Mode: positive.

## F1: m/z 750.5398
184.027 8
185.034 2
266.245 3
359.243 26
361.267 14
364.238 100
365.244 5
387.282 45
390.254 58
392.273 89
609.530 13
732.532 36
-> Ion formula probably C43H77NO7P+. Likely class: Glycerophospholipids. RT 46.5 min.
Peak formulas, by exact mass: 359.243 = C22H33NO3+•; 732.532 = C43H75NO6P+ (H2O lost)

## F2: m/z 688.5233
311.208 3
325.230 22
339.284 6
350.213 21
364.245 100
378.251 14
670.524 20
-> Composition C38H75NO7P+; not identified further. This scan alone may not settle the call. RT 45.8 min.

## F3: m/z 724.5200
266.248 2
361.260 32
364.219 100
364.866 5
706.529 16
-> Composition C41H75NO7P+; not identified further. Likely class: Glycerophospholipids. This scan alone may not settle the call. RT 46.0 min.
Peak formulas, by exact mass: 361.260 = C22H35NO3+•

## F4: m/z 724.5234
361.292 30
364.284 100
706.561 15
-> Composition C41H75NO7P+; not identified further. Likely class: Glycerophospholipids. This scan alone may not settle the call. RT 45.0 min.
Peak formulas, by exact mass: 364.284 = C22H38NO3+

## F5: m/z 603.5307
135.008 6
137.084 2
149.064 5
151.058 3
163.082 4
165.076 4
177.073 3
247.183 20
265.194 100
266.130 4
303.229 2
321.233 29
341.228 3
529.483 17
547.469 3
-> Ion C39H71O4+, likely [M+H-H2O]+ of C39H72O5; structure open. Likely class: Glycerolipids. This scan alone may not settle the call. RT 44.9 min.
Peak formulas, by exact mass: 265.194 = C20H25+

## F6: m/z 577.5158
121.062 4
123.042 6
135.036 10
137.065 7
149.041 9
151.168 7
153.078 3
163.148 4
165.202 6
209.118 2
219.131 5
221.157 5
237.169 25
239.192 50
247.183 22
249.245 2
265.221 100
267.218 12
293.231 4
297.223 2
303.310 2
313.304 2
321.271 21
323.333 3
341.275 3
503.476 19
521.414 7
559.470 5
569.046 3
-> Composition C37H69O4+; not identified further. This scan alone may not settle the call. RT 45.7 min.

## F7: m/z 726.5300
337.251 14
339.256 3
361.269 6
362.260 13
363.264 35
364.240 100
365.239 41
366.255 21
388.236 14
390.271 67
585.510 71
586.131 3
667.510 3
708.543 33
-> A weak lead: PE O-36:5, C41H74NO7P, [M+H]+. What was isolated is the M+2 isotope of that ion. RT 44.9 min.

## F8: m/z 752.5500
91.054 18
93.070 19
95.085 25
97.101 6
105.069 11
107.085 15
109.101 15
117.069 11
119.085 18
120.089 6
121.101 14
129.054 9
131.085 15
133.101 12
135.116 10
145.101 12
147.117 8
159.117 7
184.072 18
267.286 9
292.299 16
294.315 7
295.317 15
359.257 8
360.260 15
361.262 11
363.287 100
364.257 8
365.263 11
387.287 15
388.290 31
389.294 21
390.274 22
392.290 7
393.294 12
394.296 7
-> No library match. No formula scored well. By mass alone: 159.117 C12H15+, 147.117 C11H15+, 145.101 C11H13+, 135.116 C10H15+, 133.101 C10H13+, 131.085 C10H11+, 121.101 C9H13+, 119.085 C9H11+, 117.069 C9H9+, 109.101 C8H13+, 107.085 C8H11+, 105.069 C8H9+, 97.101 C7H13+, 95.085 C7H11+, 93.070 C7H9+, 91.054 C7H7+. RT 45.3 min.

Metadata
Organism: Homo sapiens
Mass spectrometer: LTQ Orbitrap Velos
Preparation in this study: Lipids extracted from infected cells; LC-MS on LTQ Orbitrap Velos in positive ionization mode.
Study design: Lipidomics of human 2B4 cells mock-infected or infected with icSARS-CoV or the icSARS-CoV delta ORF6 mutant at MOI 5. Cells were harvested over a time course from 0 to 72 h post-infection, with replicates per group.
Strain: 2B4
Material: cells
Method: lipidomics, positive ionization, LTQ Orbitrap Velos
Dose: MOI 5
Time: 0 h post-infection
Treatment: icSARS-CoV infection
Data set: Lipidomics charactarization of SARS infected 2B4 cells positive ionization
